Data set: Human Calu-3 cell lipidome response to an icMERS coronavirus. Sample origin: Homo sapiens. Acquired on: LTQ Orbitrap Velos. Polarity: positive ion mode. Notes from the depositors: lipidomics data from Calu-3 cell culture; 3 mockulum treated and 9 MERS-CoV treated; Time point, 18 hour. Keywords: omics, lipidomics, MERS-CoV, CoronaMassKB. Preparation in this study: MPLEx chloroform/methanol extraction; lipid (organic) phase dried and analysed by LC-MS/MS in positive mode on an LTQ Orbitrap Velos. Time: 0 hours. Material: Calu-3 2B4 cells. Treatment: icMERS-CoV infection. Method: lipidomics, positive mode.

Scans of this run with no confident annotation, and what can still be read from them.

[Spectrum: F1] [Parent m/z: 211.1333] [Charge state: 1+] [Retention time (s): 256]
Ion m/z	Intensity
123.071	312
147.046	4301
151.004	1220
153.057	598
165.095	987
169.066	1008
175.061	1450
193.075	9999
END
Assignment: Composition C12H19O3+; not identified further. A better scan would help confirm this. Much of the strong signal is not assigned to this ion.

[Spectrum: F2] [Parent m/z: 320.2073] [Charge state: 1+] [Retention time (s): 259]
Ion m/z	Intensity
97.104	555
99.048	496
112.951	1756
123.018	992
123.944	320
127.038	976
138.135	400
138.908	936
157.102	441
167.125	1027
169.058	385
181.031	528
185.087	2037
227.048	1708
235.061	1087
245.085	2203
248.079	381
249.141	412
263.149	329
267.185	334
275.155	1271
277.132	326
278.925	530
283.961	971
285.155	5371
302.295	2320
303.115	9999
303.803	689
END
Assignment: Ion formula probably C15H30NO6+. A better scan would help confirm this. Much of the strong signal is not assigned to this ion.

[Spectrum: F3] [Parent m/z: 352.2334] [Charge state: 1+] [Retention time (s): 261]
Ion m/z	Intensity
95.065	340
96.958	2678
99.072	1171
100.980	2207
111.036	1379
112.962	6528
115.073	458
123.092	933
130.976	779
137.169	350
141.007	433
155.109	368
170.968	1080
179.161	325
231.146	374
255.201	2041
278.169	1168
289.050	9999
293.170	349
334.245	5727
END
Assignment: Composition C16H34NO7+; not identified further. A better scan would help confirm this. Much of the strong signal is not assigned to this ion.

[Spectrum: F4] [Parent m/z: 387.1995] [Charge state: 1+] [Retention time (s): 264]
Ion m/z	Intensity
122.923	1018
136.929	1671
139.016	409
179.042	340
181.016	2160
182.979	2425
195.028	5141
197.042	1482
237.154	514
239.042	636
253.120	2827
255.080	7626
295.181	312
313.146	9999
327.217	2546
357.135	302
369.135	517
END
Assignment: Ion formula probably C17H32NaO8+. A better scan would help confirm this. Much of the strong signal is not assigned to this ion.

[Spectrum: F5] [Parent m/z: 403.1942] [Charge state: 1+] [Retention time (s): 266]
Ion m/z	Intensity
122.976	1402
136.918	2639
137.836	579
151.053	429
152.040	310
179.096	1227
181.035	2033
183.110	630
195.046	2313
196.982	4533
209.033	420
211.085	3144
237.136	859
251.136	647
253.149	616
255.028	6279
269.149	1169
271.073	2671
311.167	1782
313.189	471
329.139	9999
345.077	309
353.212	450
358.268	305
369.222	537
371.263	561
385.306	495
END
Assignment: Ion formula probably C17H32NaO9+. A better scan would help confirm this. Much of the strong signal is not assigned to this ion.

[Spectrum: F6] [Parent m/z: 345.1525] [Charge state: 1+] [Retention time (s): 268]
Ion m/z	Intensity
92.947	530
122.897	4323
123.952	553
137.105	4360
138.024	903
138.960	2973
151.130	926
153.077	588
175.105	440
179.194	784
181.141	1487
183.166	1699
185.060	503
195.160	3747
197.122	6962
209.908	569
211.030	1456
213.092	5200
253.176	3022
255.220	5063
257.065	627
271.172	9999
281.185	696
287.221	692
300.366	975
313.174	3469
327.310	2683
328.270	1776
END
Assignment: Ion formula probably C14H26NaO8+. A better scan would help confirm this. Much of the strong signal is not assigned to this ion.

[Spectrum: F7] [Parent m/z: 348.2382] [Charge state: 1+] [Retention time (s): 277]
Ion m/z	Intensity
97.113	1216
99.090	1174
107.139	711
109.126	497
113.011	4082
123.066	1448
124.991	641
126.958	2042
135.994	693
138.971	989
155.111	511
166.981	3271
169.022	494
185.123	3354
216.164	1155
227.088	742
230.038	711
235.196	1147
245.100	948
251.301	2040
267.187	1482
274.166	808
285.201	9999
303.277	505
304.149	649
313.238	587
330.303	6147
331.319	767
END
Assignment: Ion formula probably C17H34NO6+. A better scan would help confirm this. Much of the strong signal is not assigned to this ion.

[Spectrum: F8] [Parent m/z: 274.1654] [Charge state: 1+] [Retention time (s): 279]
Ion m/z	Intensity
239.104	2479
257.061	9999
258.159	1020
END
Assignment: Composition C13H24NO5+; not identified further. A better scan would help confirm this. Much of the strong signal is not assigned to this ion.

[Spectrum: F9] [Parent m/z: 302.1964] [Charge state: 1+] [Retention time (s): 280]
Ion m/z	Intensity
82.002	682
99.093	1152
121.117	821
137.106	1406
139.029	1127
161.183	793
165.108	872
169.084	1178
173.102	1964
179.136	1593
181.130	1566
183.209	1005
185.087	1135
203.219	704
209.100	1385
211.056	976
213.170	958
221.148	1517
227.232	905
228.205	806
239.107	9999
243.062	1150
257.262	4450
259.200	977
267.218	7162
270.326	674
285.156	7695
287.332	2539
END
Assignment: Ion formula probably C15H28NO5+. A better scan would help confirm this. Much of the strong signal is not assigned to this ion.

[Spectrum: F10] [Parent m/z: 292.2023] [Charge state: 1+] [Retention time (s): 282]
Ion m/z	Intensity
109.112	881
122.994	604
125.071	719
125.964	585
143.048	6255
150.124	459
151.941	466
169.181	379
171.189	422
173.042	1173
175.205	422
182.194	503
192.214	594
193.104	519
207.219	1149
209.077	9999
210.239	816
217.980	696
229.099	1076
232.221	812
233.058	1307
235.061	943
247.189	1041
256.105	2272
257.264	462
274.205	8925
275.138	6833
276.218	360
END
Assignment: Ion formula probably C16H26N3O2+. A better scan would help confirm this.

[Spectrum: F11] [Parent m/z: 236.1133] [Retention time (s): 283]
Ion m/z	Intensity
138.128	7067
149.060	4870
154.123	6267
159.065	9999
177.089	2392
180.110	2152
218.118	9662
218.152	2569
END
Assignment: Ion formula probably C9H18NO6+. A better scan would help confirm this.

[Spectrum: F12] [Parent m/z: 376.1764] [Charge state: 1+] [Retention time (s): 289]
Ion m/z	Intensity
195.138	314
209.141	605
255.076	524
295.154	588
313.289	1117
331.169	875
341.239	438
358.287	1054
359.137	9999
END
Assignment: Ion formula probably C20H26NO6+. A better scan would help confirm this.

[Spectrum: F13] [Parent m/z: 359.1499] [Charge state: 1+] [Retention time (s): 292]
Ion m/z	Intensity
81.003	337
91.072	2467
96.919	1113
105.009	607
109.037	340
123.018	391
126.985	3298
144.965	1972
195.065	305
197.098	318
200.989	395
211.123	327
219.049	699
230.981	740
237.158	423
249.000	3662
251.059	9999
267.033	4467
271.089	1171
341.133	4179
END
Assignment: Ion formula probably C20H23O6+. A better scan would help confirm this. Much of the strong signal is not assigned to this ion.

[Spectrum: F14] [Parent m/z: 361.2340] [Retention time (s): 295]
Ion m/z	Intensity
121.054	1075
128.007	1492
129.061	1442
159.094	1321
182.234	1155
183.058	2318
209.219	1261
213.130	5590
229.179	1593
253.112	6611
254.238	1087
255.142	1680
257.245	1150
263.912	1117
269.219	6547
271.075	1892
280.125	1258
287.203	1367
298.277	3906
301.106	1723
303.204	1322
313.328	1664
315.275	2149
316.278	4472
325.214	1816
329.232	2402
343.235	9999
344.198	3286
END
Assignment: Losses from the precursor: 2 H2O to 325.214.

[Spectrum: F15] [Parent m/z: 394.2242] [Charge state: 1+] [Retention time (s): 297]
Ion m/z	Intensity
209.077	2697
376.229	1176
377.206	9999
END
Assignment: Ion formula probably C21H32NO6+. A better scan would help confirm this. Much of the strong signal is not assigned to this ion.

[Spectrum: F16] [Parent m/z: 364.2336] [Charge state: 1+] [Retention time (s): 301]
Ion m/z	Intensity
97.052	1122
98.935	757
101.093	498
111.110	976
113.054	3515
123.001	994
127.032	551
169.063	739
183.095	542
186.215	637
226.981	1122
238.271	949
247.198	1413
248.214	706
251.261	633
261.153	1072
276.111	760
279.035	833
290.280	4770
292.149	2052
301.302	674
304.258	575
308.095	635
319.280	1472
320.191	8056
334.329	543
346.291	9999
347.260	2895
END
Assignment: Ion formula probably C17H34NO7+. Another ion of the same compound would help confirm this. Much of the strong signal is not assigned to this ion.

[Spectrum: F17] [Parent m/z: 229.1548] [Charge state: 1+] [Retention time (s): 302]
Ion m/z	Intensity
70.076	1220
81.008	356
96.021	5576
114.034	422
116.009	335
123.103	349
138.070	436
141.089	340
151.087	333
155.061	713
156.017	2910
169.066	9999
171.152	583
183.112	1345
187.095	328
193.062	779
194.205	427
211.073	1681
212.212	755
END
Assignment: Ion formula probably C11H21N2O3+. A better scan would help confirm this. Much of the strong signal is not assigned to this ion.

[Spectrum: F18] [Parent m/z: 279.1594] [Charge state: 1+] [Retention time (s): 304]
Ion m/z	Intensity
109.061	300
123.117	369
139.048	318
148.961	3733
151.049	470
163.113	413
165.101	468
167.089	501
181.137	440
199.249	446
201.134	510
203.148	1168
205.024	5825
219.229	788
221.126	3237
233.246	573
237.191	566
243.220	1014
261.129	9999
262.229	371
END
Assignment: Ion formula probably C16H23O4+. Much of the strong signal is not assigned to this ion.

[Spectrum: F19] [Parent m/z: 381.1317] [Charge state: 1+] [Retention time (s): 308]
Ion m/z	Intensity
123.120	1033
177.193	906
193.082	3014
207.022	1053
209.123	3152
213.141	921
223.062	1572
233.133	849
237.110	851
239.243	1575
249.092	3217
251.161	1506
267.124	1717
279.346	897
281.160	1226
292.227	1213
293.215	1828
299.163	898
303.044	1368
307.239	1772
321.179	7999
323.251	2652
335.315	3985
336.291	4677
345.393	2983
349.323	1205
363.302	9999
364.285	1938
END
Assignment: Ion formula probably C20H22NaO6+.
